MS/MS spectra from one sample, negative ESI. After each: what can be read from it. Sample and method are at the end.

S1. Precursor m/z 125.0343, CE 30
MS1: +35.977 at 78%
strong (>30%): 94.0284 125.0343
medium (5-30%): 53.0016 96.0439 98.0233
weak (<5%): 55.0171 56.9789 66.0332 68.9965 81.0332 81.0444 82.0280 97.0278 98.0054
C5H5N2O2-; most likely C5H6N2O2 as [M-H]-. No structure assigned. It comes off at 13.8 min.

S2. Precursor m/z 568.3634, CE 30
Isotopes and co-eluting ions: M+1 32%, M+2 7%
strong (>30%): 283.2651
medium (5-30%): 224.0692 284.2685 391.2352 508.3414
The ion is C27H55NO9P-. It comes off at 13.9 min.

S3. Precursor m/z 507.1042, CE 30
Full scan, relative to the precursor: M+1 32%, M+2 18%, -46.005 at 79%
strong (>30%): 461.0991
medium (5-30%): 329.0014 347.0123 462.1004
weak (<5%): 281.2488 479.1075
Precursor loses CH2O2 to 461.0991. Formula candidates: C22H23N2O10S- (score 0.31, explains 89%); C18H23N2O15- (score 0.15, explains 89%). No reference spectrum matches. It comes off at 13.8 min.

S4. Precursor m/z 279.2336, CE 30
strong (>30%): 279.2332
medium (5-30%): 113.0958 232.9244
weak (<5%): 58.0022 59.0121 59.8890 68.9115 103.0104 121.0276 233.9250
The ion is C18H31O2-. A better scan would help confirm this. The spectrum may be mixed. It comes off at 13.8 min.

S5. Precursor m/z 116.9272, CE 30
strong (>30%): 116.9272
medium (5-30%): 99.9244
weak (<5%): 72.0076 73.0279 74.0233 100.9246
No confident formula. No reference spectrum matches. It comes off at 13.8 min.

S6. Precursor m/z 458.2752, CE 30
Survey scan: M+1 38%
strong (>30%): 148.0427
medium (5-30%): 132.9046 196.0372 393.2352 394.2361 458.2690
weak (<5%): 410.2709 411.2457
C27H40NO3S-; most likely C27H41NO3S as [M-H]-. No structure assigned. Class: Carboxylic acids and derivatives. A better scan would help confirm this. It comes off at 13.9 min.
Peaks:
  148.0427 = C5H10NO2S-
  393.2352 = C26H33O3-
  458.2690 = precursor

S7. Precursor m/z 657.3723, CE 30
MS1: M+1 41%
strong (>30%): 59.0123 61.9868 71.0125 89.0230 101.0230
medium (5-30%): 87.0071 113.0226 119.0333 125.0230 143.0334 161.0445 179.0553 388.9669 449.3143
Low-mass fragments fit 89.0230 C3H5O3-, 87.0071 C3H3O3-, 71.0125 C3H3O2-, 59.0123 C2H3O2-. Often a marker: 89.0230 (lactate); isomers are possible. No confident formula. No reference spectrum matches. It comes off at 14.0 min.

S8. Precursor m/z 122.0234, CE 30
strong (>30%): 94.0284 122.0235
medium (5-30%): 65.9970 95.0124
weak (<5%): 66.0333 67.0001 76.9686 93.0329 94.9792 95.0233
C6H4NO2-; most likely C6H5NO2 as [M-H]-. No structure assigned. The spectrum may be mixed. It comes off at 14.0 min.
Peaks:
  65.9970 = C3NO-
  66.0333 = C4H4N-
  94.0284 = C5H4NO-
  95.0124 = C5H3O2-
  122.0235 = precursor

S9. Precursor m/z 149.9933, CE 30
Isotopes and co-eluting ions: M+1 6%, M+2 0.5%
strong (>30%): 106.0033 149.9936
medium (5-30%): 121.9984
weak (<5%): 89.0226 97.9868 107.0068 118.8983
C5N3O3-; most likely C5HN3O3 as [M-H]-. No structure assigned. It comes off at 13.9 min.
Peaks:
  106.0033 = C4N3O-
  121.9984 = C4N3O2-
  149.9936 = precursor
Ranked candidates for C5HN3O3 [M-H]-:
  [1,3]oxazolo[5,4-d]pyrimidine-2,5-dione, O=C1N=CC2=NC(=O)OC2=N1 0.06
  [1,2]oxazolo[3,4-d]pyridazine-3,7-dione, O=C1N=NC=C2C(=O)ON=C12 0.05
  none of these 0.89

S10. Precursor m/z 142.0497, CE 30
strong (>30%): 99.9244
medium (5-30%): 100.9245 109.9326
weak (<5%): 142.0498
Reads as inorganic or metal-containing ion. The spectrum may be mixed. It comes off at 13.9 min.

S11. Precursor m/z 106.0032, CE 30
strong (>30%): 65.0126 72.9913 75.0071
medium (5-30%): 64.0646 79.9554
No confident formula. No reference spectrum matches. It comes off at 13.9 min.

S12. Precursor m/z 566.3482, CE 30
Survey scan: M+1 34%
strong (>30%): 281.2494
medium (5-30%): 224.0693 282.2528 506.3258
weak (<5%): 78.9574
The ion is C27H53NO9P-. It comes off at 13.9 min.

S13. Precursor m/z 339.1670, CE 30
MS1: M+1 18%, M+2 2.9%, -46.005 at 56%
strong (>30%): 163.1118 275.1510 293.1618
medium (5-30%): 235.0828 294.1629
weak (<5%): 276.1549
Precursor loses CH2O2 to 293.1618, CH2O2 + H2O to 275.1510. Formula candidates: C20H23N2O3- (score 0.42, explains 91%). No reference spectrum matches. It comes off at 13.9 min.

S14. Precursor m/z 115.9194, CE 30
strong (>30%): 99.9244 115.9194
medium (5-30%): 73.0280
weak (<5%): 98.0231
Reads as inorganic or metal-containing ion. The spectrum may be mixed. It comes off at 14.0 min.

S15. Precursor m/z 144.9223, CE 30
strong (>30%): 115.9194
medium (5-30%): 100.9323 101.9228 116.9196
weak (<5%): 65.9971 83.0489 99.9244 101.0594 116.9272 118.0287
Reads as inorganic or metal-containing ion. It comes off at 13.9 min.

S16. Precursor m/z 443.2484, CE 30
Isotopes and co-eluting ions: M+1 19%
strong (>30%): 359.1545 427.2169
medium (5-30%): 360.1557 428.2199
Formula candidates: C32H31N2- (score 0.18, explains 94%). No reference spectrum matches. It comes off at 13.9 min.

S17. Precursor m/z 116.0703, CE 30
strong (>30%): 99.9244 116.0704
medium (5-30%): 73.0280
The ion is C5H10NO2-. The spectrum may be mixed. It comes off at 14.0 min.

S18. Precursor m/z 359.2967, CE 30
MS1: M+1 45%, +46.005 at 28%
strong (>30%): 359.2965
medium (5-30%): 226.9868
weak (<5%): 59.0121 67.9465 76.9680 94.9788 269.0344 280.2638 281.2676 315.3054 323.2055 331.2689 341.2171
Precursor loses CO2 to 315.3054. Low-mass fragments fit 59.0121 C2H3O2-. No confident formula. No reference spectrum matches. It comes off at 14.0 min.

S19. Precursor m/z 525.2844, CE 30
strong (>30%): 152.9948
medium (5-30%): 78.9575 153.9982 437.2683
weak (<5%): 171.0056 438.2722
C27H43NO7P-; most likely C27H44NO7P as [M-H]-. No structure assigned. Class: Glycerophospholipids. What was isolated is the M+1 isotope of that ion. The spectrum may be mixed. It comes off at 13.9 min.

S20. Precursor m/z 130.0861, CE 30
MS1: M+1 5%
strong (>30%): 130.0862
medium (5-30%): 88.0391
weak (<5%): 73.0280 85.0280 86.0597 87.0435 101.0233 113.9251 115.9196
C6H12NO2-; most likely C6H13NO2 as [M-H]-. No structure assigned. It comes off at 13.9 min.
Peaks:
  73.0280 = C3H5O2-
  85.0280 = C4H5O2-
  86.0597 = C4H8NO-
  87.0435 = C4H7O2-
  88.0391 = C3H6NO2-
  130.0862 = precursor

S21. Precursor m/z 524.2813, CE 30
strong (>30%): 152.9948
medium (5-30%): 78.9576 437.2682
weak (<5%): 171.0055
C27H43NO7P-; most likely C27H44NO7P as [M-H]-. No structure assigned. Class: Glycerophospholipids. The spectrum may be mixed. It comes off at 13.9 min.
Peaks:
  78.9576 = O3P-
  152.9948 = C3H6O5P-

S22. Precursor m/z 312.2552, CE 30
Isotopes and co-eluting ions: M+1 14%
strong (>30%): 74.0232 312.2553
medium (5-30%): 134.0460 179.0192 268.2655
Low-mass fragments fit 74.0232 C2H4NO2-. Often a marker: 74.0232 (glycinate); isomers are possible. Formula candidates: C18H34NO3- (score 0.62, explains 47%). If right, neutral C18H35NO3, [M-H]-. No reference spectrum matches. It comes off at 13.8 min.

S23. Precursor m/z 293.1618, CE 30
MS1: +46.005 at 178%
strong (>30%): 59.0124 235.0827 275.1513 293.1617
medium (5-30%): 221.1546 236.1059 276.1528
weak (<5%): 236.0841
Precursor loses H2O to 275.1513. Low-mass fragments fit 59.0124 C2H3O2-. Formula candidates: C14H21N4O3- (score 0.34, explains 73%). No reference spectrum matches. It comes off at 13.9 min.

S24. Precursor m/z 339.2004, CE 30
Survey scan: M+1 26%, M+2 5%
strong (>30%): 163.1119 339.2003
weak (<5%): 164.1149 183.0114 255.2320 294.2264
C19H31O3S-; most likely C19H32O3S as [M-H]-. No structure assigned. Class: Benzene and substituted derivatives. It comes off at 13.8 min.
Peaks:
  163.1119 = C11H15O-
  183.0114 = C8H7O3S-
  339.2003 = precursor
Ranked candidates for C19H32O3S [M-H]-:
  4-tridecylbenzenesulfonic acid, CCCCCCCCCCCCCc1ccc(S(=O)(=O)O)cc1 0.06
  4-tridecan-3-ylbenzenesulfonic acid, CCCCCCCCCCC(CC)c1ccc(S(=O)(=O)O)cc1 0.04
  2-tridecylbenzenesulfonic acid, CCCCCCCCCCCCCc1ccccc1S(=O)(=O)O 0.03
  none of these 0.87

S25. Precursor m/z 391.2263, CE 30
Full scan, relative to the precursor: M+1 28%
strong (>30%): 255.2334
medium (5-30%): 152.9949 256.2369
C19H36O6P-; most likely C19H37O6P as [M-H]-. No structure assigned. Class: Glycerophospholipids. It comes off at 13.9 min.
Peaks:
  152.9949 = C3H6O5P-
  255.2334 = C16H31O2-
Ranked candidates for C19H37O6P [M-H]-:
  CPA(16:0/0:0), CCCCCCCCCCCCCCCC(=O)OCC1COP(=O)(O)O1 0.48
  none of these 0.52

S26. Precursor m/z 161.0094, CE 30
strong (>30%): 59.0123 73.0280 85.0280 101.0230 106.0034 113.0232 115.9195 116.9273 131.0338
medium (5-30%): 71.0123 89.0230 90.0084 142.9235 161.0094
Low-mass fragments fit 89.0230 C3H5O3-, 73.0280 C3H5O2-, 71.0123 C3H3O2-, 59.0123 C2H3O2-. Often a marker: 89.0230 (lactate); isomers are possible. No confident formula. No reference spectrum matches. The spectrum may be mixed. It comes off at 13.9 min.

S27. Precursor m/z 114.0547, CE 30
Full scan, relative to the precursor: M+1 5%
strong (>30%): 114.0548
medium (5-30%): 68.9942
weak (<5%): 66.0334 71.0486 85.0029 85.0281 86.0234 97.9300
Ion formula probably C5H8NO2-. It comes off at 14.0 min.

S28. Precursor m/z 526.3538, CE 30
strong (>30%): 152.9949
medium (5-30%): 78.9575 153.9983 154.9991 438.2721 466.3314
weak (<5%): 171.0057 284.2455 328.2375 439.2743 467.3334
C25H53NO8P-; most likely C24H52NO6P as [M+HCOO]-. No structure assigned. Class: Glycerophospholipids. A better scan would help confirm this. The spectrum may be mixed. It comes off at 13.9 min.
Peaks:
  78.9575 = O3P-
  152.9949 = C3H6O5P-
  438.2721 = C24H41NO4P-

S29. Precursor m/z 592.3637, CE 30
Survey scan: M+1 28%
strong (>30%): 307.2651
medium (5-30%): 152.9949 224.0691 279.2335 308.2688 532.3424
Formula candidates: C29H55NO9P- (score 0.20, explains 96%). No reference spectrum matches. It comes off at 14.0 min.

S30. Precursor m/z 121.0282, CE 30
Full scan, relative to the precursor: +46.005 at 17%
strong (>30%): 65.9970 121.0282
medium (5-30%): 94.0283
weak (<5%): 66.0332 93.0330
Ion formula probably C7H5O2-. It comes off at 13.8 min.

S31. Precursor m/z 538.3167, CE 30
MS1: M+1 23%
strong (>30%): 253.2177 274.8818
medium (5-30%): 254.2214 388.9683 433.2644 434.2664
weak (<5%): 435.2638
Ion formula probably C25H49NO9P-. Another ion of the same compound would help confirm this. It comes off at 13.8 min.
Peaks:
  253.2177 = C16H29O2-

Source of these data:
Sample origin: Mus musculus
Instrument: Thermo Q Exactive Orbitrap
Sample metadata: method: negative mode; material: kidney; time: day 21 after surgery; strain: C57BL/6; treatment: unilateral ischemia-reperfusion (UIR); surgery: UIR
Project: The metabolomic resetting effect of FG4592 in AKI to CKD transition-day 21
